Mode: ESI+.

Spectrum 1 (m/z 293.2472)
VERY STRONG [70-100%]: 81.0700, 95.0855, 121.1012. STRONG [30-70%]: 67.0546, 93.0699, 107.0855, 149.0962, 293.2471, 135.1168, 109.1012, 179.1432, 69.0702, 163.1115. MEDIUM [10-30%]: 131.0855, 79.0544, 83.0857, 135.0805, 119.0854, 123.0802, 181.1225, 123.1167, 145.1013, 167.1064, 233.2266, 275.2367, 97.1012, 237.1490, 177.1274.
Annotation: A weak lead: FA 18:3 methyl ester, C19H32O2, [M+H]+. Estimated probability 0.80. Observed at 7.5 min.
Peak formulas, by exact mass: 293.2471 C19H33O2+ (precursor); 275.2367 C19H31O+ (H2O lost); 233.2266 C17H29+ (C2H4O2 lost); 181.1225 C11H17O2+ (C8H16 lost); 179.1432 C12H19O+ (C7H14O lost); 177.1274 C12H17O+ (C7H16O lost); 167.1064 C10H15O2+ (C9H18 lost); 163.1115 C11H15O+ (C8H18O lost); 149.0962 C10H13O+ (C9H20O lost); 145.1013 C11H13+ (C8H20O2 lost); 135.1168 C10H15+ (C9H18O2 lost); 135.0805 C9H11O+ (C10H22O lost); 131.0855 C10H11+ (C9H22O2 lost); 123.1167 C9H15+ (C10H18O2 lost); 123.0802 C8H11O+ (C11H22O lost); 121.1012 C9H13+ (C10H20O2 lost); 119.0854 C9H11+ (C10H22O2 lost); 109.1012 C8H13+ (C11H20O2 lost); 107.0855 C8H11+ (C11H22O2 lost); 97.1012 C7H13+ (C12H20O2 lost); 95.0855 C7H11+ (C12H22O2 lost); 93.0699 C7H9+; 83.0857 C6H11+; 81.0700 C6H9+; 79.0544 C6H7+; 69.0702 C5H9+; 67.0546 C5H7+

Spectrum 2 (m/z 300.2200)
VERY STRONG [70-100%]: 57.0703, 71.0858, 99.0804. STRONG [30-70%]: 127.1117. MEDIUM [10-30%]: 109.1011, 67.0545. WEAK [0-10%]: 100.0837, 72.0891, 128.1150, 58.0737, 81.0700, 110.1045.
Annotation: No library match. No formula scored well. By mass alone: 109.1011 C8H13+, 99.0804 C6H11O+, 71.0858 C5H11+, 67.0545 C5H7+, 57.0703 C4H9+. Observed at 7.6 min.

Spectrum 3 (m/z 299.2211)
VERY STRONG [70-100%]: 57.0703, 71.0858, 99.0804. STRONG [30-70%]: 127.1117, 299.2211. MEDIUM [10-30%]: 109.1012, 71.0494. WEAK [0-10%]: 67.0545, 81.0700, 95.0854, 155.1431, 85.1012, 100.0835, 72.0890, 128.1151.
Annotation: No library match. Formula candidates: C17H31O4+ 0.83. The first would be C17H30O4 as [M+H]+. Assuming C17H31O4+: fragments: 127.1117 C8H15O+, 109.1012 C8H13+, 99.0804 C6H11O+, 95.0854 C7H11+, 81.0700 C6H9+, 71.0858 C5H11+, 71.0494 C4H7O+, 67.0545 C5H7+, 57.0703 C4H9+. Observed at 7.6 min.

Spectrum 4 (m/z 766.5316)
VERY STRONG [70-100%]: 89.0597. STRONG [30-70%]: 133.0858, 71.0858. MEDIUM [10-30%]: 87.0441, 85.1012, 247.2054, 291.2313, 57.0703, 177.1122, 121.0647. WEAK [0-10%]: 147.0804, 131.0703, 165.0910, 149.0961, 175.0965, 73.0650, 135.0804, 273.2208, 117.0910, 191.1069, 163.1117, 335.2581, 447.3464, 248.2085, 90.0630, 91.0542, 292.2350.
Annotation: [M+NH4]+ of C39H72O13; a weak lead is CCCCCCCCCc1ccc(OCCOCCOCCOCCOCCOCCOCCOCCOCCOCCOCCOCCO)cc1 or something close to it. Estimated probability 0.52. Observed at 7.6 min.
Ranked candidates for C39H72O13 [M+NH4]+: CCCCCCCCCc1ccc(OCCOCCOCCOCCOCCOCCOCCOCCOCCOCCOCCOCCO)cc1 33%; CCCCCCC(C)(C)c1ccc(OCCOCCOCCOCCOCCOCCOCCOCCOCCOCCOCCOCCO)cc1 4%; something else 63%
Peak formulas, by exact mass: 291.2313 C19H31O2+; 247.2054 C17H27O+; 177.1122 C8H17O4+; 175.0965 C8H15O4+; 165.0910 C10H13O2+; 149.0961 C10H13O+; 147.0804 C10H11O+; 133.0858 C6H13O3+; 131.0703 C6H11O3+; 121.0647 C8H9O+; 89.0597 C4H9O2+; 87.0441 C4H7O2+; 85.1012 C6H13+; 71.0858 C5H11+; 57.0703 C4H9+

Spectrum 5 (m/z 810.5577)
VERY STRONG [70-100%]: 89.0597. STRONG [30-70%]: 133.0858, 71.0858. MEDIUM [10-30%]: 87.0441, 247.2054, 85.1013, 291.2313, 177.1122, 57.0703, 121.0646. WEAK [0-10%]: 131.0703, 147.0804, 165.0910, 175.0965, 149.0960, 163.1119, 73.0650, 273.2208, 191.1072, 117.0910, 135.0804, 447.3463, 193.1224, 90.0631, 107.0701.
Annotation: [M+NH4]+ of C41H76O14; a weak lead is CCCCCCCCCc1ccc(OCCOCCOCCOCCOCCOCCOCCOCCOCCOCCOCCOCCOCCO)cc1 or something close to it. Estimated probability 0.52. Observed at 7.6 min.
Ranked candidates for C41H76O14 [M+NH4]+: CCCCCCCCCc1ccc(OCCOCCOCCOCCOCCOCCOCCOCCOCCOCCOCCOCCOCCO)cc1 23%; CCCCCCC(C)(C)c1ccc(OCCOCCOCCOCCOCCOCCOCCOCCOCCOCCOCCOCCOCCO)cc1 5%; CCC(C)CCC(CC)c1ccc(OCCOCCOCCOCCOCCOCCOCCOCCOCCOCCOCCOCCOCCO)cc1 5%; CCCCCC(C)(CC)c1ccc(OCCOCCOCCOCCOCCOCCOCCOCCOCCOCCOCCOCCOCCO)cc1 3%; something else 64%
Peak formulas, by exact mass: 291.2313 C19H31O2+; 247.2054 C17H27O+; 177.1122 C8H17O4+; 175.0965 C8H15O4+; 165.0910 C10H13O2+; 147.0804 C10H11O+; 133.0858 C6H13O3+; 131.0703 C6H11O3+; 121.0646 C8H9O+; 89.0597 C4H9O2+; 87.0441 C4H7O2+; 85.1013 C6H13+; 71.0858 C5H11+; 57.0703 C4H9+

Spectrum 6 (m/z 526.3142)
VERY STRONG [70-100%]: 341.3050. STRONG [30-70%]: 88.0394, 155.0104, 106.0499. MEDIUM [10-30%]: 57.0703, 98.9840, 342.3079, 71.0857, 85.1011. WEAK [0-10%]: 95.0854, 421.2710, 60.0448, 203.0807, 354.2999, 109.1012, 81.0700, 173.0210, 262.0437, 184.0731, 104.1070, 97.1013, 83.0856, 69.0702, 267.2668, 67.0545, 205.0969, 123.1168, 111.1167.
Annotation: A weak lead: LPS 18:0, C24H48NO9P, [M+H]+. Estimated probability 0.69. Observed at 7.6 min.
Peak formulas, by exact mass: 421.2710 C21H42O6P+ (C3H7NO3 lost); 354.2999 C21H40NO3+ (C3H9O6P lost); 341.3050 C21H41O3+ (C3H8NO6P lost); 184.0731 C5H15NO4P+; 173.0210 C3H10O6P+; 155.0104 C3H8O5P+; 109.1012 C8H13+; 106.0499 C3H8NO3+; 104.1070 C5H14NO+; 98.9840 H4O4P+; 97.1013 C7H13+; 95.0854 C7H11+; 88.0394 C3H6NO2+; 85.1011 C6H13+; 83.0856 C6H11+; 81.0700 C6H9+; 71.0857 C5H11+; 69.0702 C5H9+; 60.0448 C2H6NO+; 57.0703 C4H9+

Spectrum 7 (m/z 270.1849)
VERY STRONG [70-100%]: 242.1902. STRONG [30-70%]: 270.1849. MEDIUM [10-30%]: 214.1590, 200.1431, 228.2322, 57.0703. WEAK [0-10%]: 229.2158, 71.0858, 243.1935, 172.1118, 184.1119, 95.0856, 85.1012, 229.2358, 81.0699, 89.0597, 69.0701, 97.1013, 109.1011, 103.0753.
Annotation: Likely formula C18H23NO ([M+H]+, ion C18H24NO+). This scan alone may not settle the call. Estimated probability 0.72. Observed at 7.6 min.
Peak formulas, by exact mass: 270.1849 C18H24NO+ (precursor); 242.1902 C17H24N+ (CO lost); 214.1590 C15H20N+ (C3H4O lost); 200.1431 C14H18N+ (C4H6O lost); 184.1119 C13H14N+ (C5H10O lost); 172.1118 C12H14N+ (C6H10O lost); 95.0856 C7H11+ (C11H13NO lost); 85.1012 C6H13+ (C12H11NO lost); 71.0858 C5H11+ (C13H13NO lost); 57.0703 C4H9+

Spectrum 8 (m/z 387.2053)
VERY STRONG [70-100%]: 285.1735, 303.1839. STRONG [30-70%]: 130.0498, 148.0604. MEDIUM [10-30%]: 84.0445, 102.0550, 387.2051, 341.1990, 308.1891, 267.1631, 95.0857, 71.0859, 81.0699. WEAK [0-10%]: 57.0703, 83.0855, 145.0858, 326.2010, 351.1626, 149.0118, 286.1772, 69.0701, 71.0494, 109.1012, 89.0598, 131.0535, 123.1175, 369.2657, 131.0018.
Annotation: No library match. Formula candidates: C17H31N4O4S+ 0.12. Precursor loses CH2O2 to 341.1990. By mass alone: 130.0498 C5H8NO3+, 102.0550 C4H8NO2+, 95.0857 C7H11+, 84.0445 C4H6NO+, 83.0855 C6H11+, 81.0699 C6H9+, 71.0859 C5H11+, 57.0703 C4H9+. Often a marker: 84.0445 (glutamate or glutamine fragment); isomers are possible. Observed at 7.6 min.

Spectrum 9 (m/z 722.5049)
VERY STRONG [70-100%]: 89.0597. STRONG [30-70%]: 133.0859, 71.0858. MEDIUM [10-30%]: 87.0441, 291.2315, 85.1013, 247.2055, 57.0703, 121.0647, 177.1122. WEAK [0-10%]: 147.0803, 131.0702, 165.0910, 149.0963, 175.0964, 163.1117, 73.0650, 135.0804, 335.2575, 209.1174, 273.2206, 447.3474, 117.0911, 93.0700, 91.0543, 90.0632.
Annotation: [M+NH4]+ of C37H68O12; a weak lead is CCCCCCCCCc1ccc(OCCOCCOCCOCCOCCOCCOCCOCCOCCOCCOCCO)cc1 or something close to it. Estimated probability 0.53. Observed at 7.6 min.
Ranked candidates for C37H68O12 [M+NH4]+: CCCCCCCCCc1ccc(OCCOCCOCCOCCOCCOCCOCCOCCOCCOCCOCCO)cc1 37%; CCCCCCC(C)(C)c1ccc(OCCOCCOCCOCCOCCOCCOCCOCCOCCOCCOCCO)cc1 11%; CCC(C)CCC(CC)c1ccc(OCCOCCOCCOCCOCCOCCOCCOCCOCCOCCOCCO)cc1 6%; something else 46%
Peak formulas, by exact mass: 291.2315 C19H31O2+; 247.2055 C17H27O+; 177.1122 C8H17O4+; 165.0910 C10H13O2+; 149.0963 C10H13O+; 147.0803 C10H11O+; 133.0859 C6H13O3+; 131.0702 C6H11O3+; 121.0647 C8H9O+; 89.0597 C4H9O2+; 87.0441 C4H7O2+; 85.1013 C6H13+; 71.0858 C5H11+; 57.0703 C4H9+

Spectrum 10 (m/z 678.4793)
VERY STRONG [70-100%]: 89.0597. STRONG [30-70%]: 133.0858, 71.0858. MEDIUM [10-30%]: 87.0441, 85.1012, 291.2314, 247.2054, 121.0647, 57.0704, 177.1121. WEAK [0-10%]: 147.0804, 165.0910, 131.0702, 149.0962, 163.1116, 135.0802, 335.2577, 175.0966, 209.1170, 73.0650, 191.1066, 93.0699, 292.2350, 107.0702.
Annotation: [M+NH4]+ of C35H64O11; a weak lead is CCCCCCCCCc1ccc(OCCOCCOCCOCCOCCOCCOCCOCCOCCOCCO)cc1 or something close to it. Estimated probability 0.52. Observed at 7.7 min.
Ranked candidates for C35H64O11 [M+NH4]+: CCCCCCCCCc1ccc(OCCOCCOCCOCCOCCOCCOCCOCCOCCOCCO)cc1 18%; CCCCCCC(C)(C)c1ccc(OCCOCCOCCOCCOCCOCCOCCOCCOCCOCCO)cc1 14%; CC(C)CC(C)CC(C)c1ccc(OCCOCCOCCOCCOCCOCCOCCOCCOCCOCCO)cc1 6%; something else 62%
Peak formulas, by exact mass: 291.2314 C19H31O2+; 247.2054 C17H27O+; 177.1121 C8H17O4+; 165.0910 C10H13O2+; 147.0804 C10H11O+; 133.0858 C6H13O3+; 131.0702 C6H11O3+; 121.0647 C8H9O+; 89.0597 C4H9O2+; 87.0441 C4H7O2+; 85.1012 C6H13+; 71.0858 C5H11+; 57.0704 C4H9+

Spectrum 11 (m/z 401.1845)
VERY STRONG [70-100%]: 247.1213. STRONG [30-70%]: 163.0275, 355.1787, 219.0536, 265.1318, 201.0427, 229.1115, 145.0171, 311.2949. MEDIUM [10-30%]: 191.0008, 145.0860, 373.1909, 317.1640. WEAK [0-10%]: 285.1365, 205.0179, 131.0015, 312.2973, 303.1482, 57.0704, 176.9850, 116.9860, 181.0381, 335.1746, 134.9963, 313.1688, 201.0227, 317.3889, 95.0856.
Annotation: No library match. No formula scored well. Precursor loses CO to 373.1909, CH2O2 to 355.1787. By mass alone: 145.0860 C7H13O3+, 57.0704 C4H9+. Observed at 7.7 min.

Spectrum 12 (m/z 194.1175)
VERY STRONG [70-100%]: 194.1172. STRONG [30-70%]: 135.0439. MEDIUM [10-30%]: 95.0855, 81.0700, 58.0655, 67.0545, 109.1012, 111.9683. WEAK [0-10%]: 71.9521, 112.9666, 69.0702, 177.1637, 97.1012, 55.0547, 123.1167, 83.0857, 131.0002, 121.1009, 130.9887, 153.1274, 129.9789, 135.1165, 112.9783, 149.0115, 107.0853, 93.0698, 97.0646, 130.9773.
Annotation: Likely formula C11H15NO2 ([M+H]+, ion C11H16NO2+). Estimated probability 0.78. Observed at 7.7 min.
Peak formulas, by exact mass: 194.1172 C11H16NO2+ (precursor); 135.1165 C10H15+ (CHNO2 lost); 135.0439 C8H7O2+ (C3H9N lost); 123.1167 C9H15+ (C2HNO2 lost); 121.1009 C9H13+ (C2H3NO2 lost); 109.1012 C8H13+ (C3H3NO2 lost); 107.0853 C8H11+ (C3H5NO2 lost); 97.1012 C7H13+ (C4H3NO2 lost); 97.0646 C6H9O+ (C5H7NO lost); 95.0855 C7H11+ (C4H5NO2 lost); 93.0698 C7H9+ (C4H7NO2 lost); 83.0857 C6H11+ (C5H5NO2 lost); 81.0700 C6H9+ (C5H7NO2 lost); 69.0702 C5H9+ (C6H7NO2 lost); 67.0545 C5H7+ (C6H9NO2 lost); 58.0655 C3H8N+ (C8H8O2 lost); 55.0547 C4H7+ (C7H9NO2 lost)

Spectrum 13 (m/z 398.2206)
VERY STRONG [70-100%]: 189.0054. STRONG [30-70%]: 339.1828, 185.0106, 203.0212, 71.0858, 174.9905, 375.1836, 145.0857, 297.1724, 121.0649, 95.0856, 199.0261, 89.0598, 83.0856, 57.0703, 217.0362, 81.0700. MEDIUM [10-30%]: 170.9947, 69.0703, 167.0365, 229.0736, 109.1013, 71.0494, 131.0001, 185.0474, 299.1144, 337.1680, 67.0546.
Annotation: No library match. Formula candidates: C17H36NO7S+ 0.13. By mass alone: 145.0857 C7H13O3+, 121.0649 C8H9O+, 109.1013 C8H13+, 95.0856 C7H11+, 89.0598 C4H9O2+, 83.0856 C6H11+, 81.0700 C6H9+, 71.0858 C5H11+, 71.0494 C4H7O+, 69.0703 C5H9+, 67.0546 C5H7+, 57.0703 C4H9+. Often a marker: 89.0598 (polyethylene glycol unit); isomers are possible. Observed at 7.7 min.

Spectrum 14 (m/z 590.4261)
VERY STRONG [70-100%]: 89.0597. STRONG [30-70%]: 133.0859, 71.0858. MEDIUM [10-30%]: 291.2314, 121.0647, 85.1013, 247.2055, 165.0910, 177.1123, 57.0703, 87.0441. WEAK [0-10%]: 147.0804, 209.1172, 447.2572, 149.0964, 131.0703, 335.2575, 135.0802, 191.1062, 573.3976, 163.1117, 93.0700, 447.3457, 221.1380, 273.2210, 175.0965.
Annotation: [M+NH4]+ of C31H56O9; a weak lead is CCCCCCCCCc1ccc(OCCOCCOCCOCCOCCOCCOCCOCCO)cc1 or something close to it. Class: Phenol ethers. Estimated probability 0.52. Observed at 7.7 min.
Ranked candidates for C31H56O9 [M+NH4]+: CCCCCCCCCc1ccc(OCCOCCOCCOCCOCCOCCOCCOCCO)cc1 30%; CCCCCCC(C)(C)c1ccc(OCCOCCOCCOCCOCCOCCOCCOCCO)cc1 20%; something else 50%
Peak formulas, by exact mass: 447.2572 C22H39O9+ (C9H21N lost); 291.2314 C19H31O2+; 247.2055 C17H27O+; 209.1172 C12H17O3+; 165.0910 C10H13O2+; 149.0964 C10H13O+; 147.0804 C10H11O+; 121.0647 C8H9O+; 87.0441 C4H7O2+; 85.1013 C6H13+; 71.0858 C5H11+; 57.0703 C4H9+

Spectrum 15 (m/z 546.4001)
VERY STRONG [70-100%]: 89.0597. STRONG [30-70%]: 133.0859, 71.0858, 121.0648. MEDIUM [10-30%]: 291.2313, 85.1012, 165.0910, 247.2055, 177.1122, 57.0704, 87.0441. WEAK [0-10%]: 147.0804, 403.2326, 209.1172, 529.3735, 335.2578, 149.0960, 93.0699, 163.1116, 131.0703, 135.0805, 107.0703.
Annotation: [M+NH4]+ of C29H52O8; a weak lead is CCCCCCCCCc1ccc(OCCOCCOCCOCCOCCOCCOCCO)cc1 or something close to it. Estimated probability 0.52. Observed at 7.7 min.
Ranked candidates for C29H52O8 [M+NH4]+: CCCCCCCCCc1ccc(OCCOCCOCCOCCOCCOCCOCCO)cc1 22%; CCCCCCC(C)(C)c1ccc(OCCOCCOCCOCCOCCOCCOCCO)cc1 18%; something else 60%
Peak formulas, by exact mass: 529.3735 C29H53O8+ (NH3 lost); 403.2326 C20H35O8+ (C9H21N lost); 291.2313 C19H31O2+; 247.2055 C17H27O+; 209.1172 C12H17O3+; 165.0910 C10H13O2+; 147.0804 C10H11O+; 121.0648 C8H9O+; 87.0441 C4H7O2+; 85.1012 C6H13+; 71.0858 C5H11+; 57.0704 C4H9+

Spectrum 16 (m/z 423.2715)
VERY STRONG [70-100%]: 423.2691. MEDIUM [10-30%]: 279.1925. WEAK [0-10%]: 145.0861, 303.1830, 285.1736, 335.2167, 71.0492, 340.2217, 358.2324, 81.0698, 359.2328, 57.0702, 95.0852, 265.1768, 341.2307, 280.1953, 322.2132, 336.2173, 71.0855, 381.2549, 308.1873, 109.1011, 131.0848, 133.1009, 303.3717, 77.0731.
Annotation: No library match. No formula scored well. By mass alone: 145.0861 C7H13O3+, 133.1009 C10H13+, 109.1011 C8H13+, 95.0852 C7H11+, 81.0698 C6H9+, 71.0855 C5H11+, 71.0492 C4H7O+, 57.0702 C4H9+. Observed at 7.7 min.

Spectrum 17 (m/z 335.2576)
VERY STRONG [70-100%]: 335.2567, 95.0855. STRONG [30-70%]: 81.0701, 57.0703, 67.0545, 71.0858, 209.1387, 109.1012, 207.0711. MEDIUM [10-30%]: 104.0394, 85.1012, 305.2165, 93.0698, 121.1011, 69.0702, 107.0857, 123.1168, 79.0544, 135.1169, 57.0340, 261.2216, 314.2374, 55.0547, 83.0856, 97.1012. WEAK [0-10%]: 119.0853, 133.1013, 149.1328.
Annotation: Best ion formula, uncertain: C19H36NaO3+. Estimated probability 0.64. Observed at 7.7 min.
Peak formulas, by exact mass: 335.2567 C19H36NaO3+ (precursor); 261.2216 C18H29O+ (CH7NaO2 lost); 149.1328 C11H17+ (C8H19NaO3 lost); 135.1169 C10H15+; 133.1013 C10H13+; 123.1168 C9H15+; 121.1011 C9H13+; 119.0853 C9H11+; 109.1012 C8H13+; 107.0857 C8H11+; 97.1012 C7H13+; 95.0855 C7H11+; 93.0698 C7H9+; 85.1012 C6H13+; 83.0856 C6H11+; 81.0701 C6H9+; 79.0544 C6H7+; 71.0858 C5H11+; 69.0702 C5H9+; 67.0545 C5H7+; 57.0703 C4H9+; 57.0340 C3H5O+; 55.0547 C4H7+

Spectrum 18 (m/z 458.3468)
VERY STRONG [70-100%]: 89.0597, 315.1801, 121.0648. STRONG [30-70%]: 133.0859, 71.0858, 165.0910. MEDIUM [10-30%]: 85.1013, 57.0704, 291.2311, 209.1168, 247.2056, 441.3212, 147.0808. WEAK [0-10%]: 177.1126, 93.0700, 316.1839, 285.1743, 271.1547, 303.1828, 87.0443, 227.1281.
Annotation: [M+NH4]+ of C25H44O6; a weak lead is CCCCCCCCCc1ccc(OCCOCCOCCOCCOCCO)cc1 or something close to it. Class: Benzene and substituted derivatives. Estimated probability 0.51. Observed at 7.7 min.
Ranked candidates for C25H44O6 [M+NH4]+: CCCCCCC(C)(C)c1ccc(OCCOCCOCCOCCOCCO)cc1 28%; CCCCCCCCCc1ccc(OCCOCCOCCOCCOCCO)cc1 14%; something else 58%
Peak formulas, by exact mass: 441.3212 C25H45O6+ (NH3 lost); 315.1801 C16H27O6+ (C9H21N lost); 271.1547 C14H23O5+ (C11H25NO lost); 247.2056 C17H27O+; 209.1168 C12H17O3+; 165.0910 C10H13O2+; 147.0808 C10H11O+; 121.0648 C8H9O+; 93.0700 C7H9+; 85.1013 C6H13+; 71.0858 C5H11+; 57.0704 C4H9+

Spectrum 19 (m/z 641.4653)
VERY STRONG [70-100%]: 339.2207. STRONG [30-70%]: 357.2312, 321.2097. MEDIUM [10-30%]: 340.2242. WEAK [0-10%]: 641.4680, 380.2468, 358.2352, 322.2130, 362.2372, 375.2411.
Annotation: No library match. Formula candidates: C35H66N2O6P+ 0.09. Observed at 7.7 min.

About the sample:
Source given for the study: food fermentation metagenome
Mass spectrometer: Q Exactive
Study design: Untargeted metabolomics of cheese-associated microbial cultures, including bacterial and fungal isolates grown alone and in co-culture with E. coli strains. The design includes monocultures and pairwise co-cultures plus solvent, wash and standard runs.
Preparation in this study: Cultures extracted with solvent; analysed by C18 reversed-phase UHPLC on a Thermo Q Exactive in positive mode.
Method: C18 RP-UHPLC positive, Q Exactive
Project: cheese cultures - Jan 2018
MassIVE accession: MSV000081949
